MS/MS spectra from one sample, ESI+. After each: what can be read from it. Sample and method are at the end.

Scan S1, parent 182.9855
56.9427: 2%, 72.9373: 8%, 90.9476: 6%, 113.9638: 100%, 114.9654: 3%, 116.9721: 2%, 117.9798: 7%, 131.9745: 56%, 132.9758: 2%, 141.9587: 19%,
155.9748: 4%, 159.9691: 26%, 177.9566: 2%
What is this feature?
Likely inorganic or metal-containing ion. Estimated probability 0.80. Retention 0.1 min.

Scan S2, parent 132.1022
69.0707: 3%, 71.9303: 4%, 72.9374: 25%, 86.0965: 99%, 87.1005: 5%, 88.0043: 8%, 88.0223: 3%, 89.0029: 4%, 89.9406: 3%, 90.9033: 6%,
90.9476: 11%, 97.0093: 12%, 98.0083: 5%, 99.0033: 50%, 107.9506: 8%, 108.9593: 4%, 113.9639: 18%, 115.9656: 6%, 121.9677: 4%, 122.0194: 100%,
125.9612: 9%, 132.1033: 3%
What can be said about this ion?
C6H14NO2+; most likely C6H13NO2 as [M+H]+. No structure assigned. Some main peaks are unassigned, so the spectrum may be mixed. Retention 0.1 min.

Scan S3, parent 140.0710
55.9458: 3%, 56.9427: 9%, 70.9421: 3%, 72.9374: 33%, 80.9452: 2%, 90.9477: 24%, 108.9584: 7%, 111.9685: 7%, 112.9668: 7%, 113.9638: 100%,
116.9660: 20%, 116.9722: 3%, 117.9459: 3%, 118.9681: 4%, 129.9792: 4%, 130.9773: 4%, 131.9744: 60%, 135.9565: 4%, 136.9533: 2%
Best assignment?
Likely inorganic or metal-containing ion. Estimated probability 0.80. Retention 0.1 min.

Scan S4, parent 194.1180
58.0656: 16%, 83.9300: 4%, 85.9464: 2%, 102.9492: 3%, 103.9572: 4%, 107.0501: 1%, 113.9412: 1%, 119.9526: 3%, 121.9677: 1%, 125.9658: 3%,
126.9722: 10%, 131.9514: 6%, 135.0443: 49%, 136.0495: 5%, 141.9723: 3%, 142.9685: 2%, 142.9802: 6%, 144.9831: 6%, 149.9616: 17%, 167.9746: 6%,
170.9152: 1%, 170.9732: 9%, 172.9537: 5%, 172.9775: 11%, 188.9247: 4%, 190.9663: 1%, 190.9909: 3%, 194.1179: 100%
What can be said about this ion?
Composition C11H16NO2+; not identified further. A better scan would help confirm this. Retention 0.1 min.

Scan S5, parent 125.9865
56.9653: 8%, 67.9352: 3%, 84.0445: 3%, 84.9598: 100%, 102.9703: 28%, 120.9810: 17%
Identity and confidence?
Probably not a sample metabolite as such: calcium adduct ion, CaC3H4NO2+. Estimated probability 0.65. Retention 0.1 min.

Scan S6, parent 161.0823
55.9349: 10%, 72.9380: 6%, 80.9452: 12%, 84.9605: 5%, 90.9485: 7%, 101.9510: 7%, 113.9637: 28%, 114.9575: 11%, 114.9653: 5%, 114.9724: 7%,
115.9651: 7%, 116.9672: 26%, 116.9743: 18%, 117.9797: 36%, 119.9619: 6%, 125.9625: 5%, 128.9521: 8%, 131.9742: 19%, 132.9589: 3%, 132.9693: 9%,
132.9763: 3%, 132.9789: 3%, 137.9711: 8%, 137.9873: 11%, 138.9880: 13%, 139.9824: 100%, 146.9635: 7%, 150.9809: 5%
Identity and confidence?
Likely inorganic or metal-containing ion. Estimated probability 0.80. Retention 0.1 min.

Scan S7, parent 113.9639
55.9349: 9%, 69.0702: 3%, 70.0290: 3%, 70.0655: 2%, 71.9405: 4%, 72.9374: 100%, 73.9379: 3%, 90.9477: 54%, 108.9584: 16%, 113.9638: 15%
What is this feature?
Probably not a sample metabolite as such: iron adduct ion, FeC2H4NO+. Estimated probability 0.97. Retention 0.1 min.

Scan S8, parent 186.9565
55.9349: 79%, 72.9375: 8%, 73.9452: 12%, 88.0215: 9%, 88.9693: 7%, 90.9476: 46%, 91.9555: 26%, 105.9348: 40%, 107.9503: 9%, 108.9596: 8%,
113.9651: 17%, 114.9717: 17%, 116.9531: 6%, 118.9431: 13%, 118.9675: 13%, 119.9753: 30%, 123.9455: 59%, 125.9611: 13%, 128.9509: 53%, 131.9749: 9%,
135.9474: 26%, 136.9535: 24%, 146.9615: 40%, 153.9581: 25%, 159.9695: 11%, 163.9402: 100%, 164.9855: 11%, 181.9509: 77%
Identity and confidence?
Likely inorganic or metal-containing ion. Estimated probability 0.80. Retention 0.1 min.

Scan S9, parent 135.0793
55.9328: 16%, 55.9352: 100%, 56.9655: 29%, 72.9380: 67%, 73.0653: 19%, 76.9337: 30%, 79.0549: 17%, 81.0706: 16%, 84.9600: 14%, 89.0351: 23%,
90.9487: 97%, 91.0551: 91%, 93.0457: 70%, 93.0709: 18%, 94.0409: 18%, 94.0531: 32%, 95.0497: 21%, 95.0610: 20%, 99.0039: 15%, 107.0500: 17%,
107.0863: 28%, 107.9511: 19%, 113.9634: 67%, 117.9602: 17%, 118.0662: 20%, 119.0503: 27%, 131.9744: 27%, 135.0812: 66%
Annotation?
Best ion formula, uncertain: C9H11O+. A better scan would help confirm this. Retention 0.1 min.

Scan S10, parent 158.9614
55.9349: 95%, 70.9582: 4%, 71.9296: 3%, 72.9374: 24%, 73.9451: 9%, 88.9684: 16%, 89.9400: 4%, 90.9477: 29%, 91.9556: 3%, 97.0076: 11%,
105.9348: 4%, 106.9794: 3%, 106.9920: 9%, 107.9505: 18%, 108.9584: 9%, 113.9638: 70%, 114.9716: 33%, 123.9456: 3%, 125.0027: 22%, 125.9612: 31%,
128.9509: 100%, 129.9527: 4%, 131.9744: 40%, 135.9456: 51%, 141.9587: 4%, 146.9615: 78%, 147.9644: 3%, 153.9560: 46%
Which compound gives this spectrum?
Likely inorganic or metal-containing ion. Estimated probability 0.80. Retention 0.1 min.

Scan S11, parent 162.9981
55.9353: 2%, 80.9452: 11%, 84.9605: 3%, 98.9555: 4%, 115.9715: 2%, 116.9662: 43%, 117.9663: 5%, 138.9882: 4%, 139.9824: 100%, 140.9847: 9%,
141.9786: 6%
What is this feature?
Likely inorganic or metal-containing ion. Estimated probability 0.80. Retention 0.1 min.

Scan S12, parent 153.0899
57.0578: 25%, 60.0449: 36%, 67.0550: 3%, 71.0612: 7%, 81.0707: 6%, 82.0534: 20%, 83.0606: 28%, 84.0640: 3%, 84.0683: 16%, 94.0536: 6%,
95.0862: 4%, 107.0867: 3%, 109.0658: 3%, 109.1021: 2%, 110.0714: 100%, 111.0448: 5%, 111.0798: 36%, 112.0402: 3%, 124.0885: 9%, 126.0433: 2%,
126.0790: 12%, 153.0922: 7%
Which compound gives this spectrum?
Best ion formula, uncertain: C9H13O2+. A better scan would help confirm this. Some main peaks are unassigned, so the spectrum may be mixed. Retention 0.0 min.

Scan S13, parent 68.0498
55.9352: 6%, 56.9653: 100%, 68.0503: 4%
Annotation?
Best ion formula, uncertain: C4H6N+. May be an in-source fragment. Some main peaks are unassigned, so the spectrum may be mixed. Retention 0.1 min.

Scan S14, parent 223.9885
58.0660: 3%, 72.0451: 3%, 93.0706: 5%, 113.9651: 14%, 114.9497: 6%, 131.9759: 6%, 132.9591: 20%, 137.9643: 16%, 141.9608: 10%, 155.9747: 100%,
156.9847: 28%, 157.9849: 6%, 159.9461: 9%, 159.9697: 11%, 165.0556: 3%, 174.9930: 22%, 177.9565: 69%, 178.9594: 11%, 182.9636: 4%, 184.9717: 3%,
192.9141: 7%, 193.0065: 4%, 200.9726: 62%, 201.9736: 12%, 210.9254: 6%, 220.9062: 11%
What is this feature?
Likely inorganic or metal-containing ion. Estimated probability 0.80. Retention 0.1 min.

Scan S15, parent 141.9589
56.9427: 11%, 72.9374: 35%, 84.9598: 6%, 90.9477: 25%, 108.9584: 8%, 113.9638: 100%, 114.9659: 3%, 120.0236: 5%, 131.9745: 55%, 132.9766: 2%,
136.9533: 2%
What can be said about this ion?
Likely inorganic or metal-containing ion. Estimated probability 0.80. Retention 0.1 min.

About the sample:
Organism: Mus musculus
Mass spectrometer: Q-Exactive
Preparation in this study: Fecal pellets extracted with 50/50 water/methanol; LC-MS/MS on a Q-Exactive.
Sample metadata: medium: high-fat diet; cage: 9; dose: 4 weeks; time: collection 2; material: feces; extract: 50/50 water/methanol; genotype: LDLR knockout; treatment: intermittent hypoxia (IHH); setting: In chamber; latitude and longitude as deposited: 32.84 N, 117.26 W
Dataset: Mouse Fecal Metabolites
